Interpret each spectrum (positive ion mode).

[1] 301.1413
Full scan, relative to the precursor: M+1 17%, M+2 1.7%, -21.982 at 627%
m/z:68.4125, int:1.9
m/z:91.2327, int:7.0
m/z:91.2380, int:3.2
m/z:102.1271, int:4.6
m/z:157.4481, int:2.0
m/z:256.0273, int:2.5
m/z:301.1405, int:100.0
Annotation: Composition C16H22NaO4+; not identified further. This ion alone may not settle the call. It comes off at 5.3 min. Collision energy 22.5.

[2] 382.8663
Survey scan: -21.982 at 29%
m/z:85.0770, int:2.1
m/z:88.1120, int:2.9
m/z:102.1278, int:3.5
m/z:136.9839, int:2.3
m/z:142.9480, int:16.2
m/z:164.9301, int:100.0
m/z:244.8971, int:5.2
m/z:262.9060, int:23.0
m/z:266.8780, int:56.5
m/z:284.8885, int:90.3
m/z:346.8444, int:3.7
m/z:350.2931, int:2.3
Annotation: Reads as inorganic or metal-containing ion. It comes off at 5.3 min. Collision energy 22.5.

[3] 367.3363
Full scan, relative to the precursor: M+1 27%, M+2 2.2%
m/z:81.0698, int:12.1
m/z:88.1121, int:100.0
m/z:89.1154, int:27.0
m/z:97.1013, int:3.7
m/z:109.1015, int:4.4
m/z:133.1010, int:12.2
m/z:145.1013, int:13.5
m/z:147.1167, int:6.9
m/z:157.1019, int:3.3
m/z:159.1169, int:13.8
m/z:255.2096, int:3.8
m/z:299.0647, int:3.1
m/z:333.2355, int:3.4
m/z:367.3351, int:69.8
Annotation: Ion formula probably C27H43+. May be an in-source fragment. Much of the strong signal is not assigned to this ion. It comes off at 5.3 min. Collision energy 22.5.

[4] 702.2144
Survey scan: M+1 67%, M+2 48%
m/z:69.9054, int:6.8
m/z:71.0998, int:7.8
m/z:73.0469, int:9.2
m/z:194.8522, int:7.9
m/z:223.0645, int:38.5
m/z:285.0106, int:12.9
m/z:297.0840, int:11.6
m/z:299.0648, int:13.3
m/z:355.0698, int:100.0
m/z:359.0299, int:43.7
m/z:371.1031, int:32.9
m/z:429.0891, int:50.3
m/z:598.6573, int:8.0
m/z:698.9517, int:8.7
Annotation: Reads as siloxane background ion. It comes off at 5.4 min. Collision energy 22.5.

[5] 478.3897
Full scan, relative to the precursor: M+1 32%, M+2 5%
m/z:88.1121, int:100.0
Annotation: Composition C29H52NO4+; not identified further. A better scan would help confirm this. It comes off at 5.4 min. Collision energy 22.5.
Peak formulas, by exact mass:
  88.1121 C5H14N+

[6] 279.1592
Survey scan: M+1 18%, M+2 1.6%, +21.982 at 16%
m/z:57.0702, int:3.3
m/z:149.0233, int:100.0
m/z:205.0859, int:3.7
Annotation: Tentatively Dibutyl phthalate, CCCCOC(=O)c1ccccc1C(=O)OCCCC or a related isomer (C16H22O4, [M+H]+). Likely class: Benzene and substituted derivatives. It comes off at 5.5 min. Collision energy 22.5.
Peak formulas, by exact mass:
  149.0233 C8H5O3+
Candidates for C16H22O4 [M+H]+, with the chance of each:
  Dibutyl phthalate, CCCCOC(=O)c1ccccc1C(=O)OCCCC 38%
  Butyl isobutyl phthalate, CCCCOC(=O)c1ccccc1C(=O)OCC(C)C 9%
  Octyl hydrogen phthalate, CCCCCCCCOC(=O)c1ccccc1C(=O)O 6%
  Diisobutyl phthalate, CC(C)COC(=O)c1ccccc1C(=O)OCC(C)C 3%
  not listed 44%

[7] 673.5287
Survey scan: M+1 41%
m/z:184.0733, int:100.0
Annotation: Likely the lipid SM 32:2;O2 (C37H73N2O6P, [M+H]+). It comes off at 5.6 min. Collision energy 22.5.
Peak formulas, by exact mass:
  184.0733 C5H15NO4P+

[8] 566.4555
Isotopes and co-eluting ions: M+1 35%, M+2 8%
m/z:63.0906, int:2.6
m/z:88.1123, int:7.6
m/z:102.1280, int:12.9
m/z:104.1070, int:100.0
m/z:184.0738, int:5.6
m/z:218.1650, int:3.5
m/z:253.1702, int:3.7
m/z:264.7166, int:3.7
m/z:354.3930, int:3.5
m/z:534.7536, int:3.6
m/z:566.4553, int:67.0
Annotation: Likely the lipid LPC O-22:0 (C30H64NO6P, [M+H]+). It comes off at 5.7 min. Collision energy 22.5.
Peak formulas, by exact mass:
  88.1123 C5H14N+
  102.1280 C6H16N+
  104.1070 C5H14NO+
  184.0738 C5H15NO4P+
  566.4553 precursor

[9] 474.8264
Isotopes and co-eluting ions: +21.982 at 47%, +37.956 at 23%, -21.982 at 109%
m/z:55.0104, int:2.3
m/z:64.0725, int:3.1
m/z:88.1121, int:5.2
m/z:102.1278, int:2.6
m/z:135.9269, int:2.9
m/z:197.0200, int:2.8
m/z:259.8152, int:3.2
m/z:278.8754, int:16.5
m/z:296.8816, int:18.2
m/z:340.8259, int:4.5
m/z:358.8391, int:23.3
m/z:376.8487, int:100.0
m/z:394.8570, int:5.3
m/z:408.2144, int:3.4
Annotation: Reads as inorganic or metal-containing ion. It comes off at 5.7 min. Collision energy 22.5.

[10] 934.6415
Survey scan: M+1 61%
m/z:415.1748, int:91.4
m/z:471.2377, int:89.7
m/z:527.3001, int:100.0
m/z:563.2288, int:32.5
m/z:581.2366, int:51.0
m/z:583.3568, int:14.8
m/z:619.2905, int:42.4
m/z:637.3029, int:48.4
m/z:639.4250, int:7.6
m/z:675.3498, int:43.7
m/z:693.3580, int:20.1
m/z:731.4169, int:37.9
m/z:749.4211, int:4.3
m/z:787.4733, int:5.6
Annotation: Tentatively CC(C)(C)c1cc(CCC(=O)OCC(CO)(COC(=O)CCc2cc(C(C)(C)C)c(O)c(C(C)(C)C)c2)COC(=O)CCc2cc(C(C)(C)C)c(O)c(C(C)(C)C)c2)cc(C(C)(C)C)c1O (C56H84O10, [M+NH4]+). It comes off at 5.8 min. Collision energy 22.5.
Peak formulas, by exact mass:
  415.1748 C23H27O7+
  471.2377 C27H35O7+
  527.3001 C31H43O7+
  581.2366 C32H37O10+
  637.3029 C36H45O10+
  639.4250 C39H59O7+
Candidates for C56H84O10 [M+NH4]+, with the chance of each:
  CC(C)(C)c1cc(CCC(=O)OCC(CO)(COC(=O)CCc2cc(C(C)(C)C)c(O)c(C(C)(C)C)c2)COC(=O)CCc2cc(C(C)(C)C)c(O)c(C(C)(C)C)c2)cc(C(C)(C)C)c1O 69%
  not listed 31%

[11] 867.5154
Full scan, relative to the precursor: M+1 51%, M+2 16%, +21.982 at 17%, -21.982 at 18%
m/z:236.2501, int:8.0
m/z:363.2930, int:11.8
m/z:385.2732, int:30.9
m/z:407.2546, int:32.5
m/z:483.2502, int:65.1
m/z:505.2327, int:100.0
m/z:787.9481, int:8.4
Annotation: Ion formula probably C48H77NaO10P+. It comes off at 5.8 min. Collision energy 22.5.

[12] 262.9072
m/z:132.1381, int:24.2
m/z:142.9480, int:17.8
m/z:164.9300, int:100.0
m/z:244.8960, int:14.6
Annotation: Reads as inorganic or metal-containing ion. It comes off at 5.9 min. Collision energy 22.5.

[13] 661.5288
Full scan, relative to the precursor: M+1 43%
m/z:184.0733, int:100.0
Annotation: Ion C36H74N2O6P+, likely [M+H]+ of C36H73N2O6P; structure open. It comes off at 5.9 min. Collision energy 22.5.
Peak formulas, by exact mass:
  184.0733 C5H15NO4P+

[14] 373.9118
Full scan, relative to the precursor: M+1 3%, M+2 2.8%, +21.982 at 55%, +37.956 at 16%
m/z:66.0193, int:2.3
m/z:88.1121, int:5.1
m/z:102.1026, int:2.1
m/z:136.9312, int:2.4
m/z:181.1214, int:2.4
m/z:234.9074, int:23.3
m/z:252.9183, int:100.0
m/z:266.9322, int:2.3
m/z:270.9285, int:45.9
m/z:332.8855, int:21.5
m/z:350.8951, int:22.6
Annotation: Reads as inorganic or metal-containing ion. It comes off at 6.0 min. Collision energy 22.5.

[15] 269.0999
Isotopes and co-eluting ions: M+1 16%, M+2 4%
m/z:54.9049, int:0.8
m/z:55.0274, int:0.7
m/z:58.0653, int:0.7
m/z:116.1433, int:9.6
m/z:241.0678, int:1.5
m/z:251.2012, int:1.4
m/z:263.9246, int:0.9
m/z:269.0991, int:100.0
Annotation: Losses from the precursor: C2H4 to 241.0678. Fragments with one fitting formula: 58.0653 C3H8N+. No confident formula. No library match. It comes off at 6.0 min. Collision energy 22.5.

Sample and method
Organism or sample type: Homo sapiens
Acquired on: Thermo Q Exactive Orbitrap
Method: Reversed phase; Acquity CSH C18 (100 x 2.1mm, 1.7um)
Strain: HepG2
Time: 24 h
Treatment: desaturase inhibitor
Material: HepG2 cells
Data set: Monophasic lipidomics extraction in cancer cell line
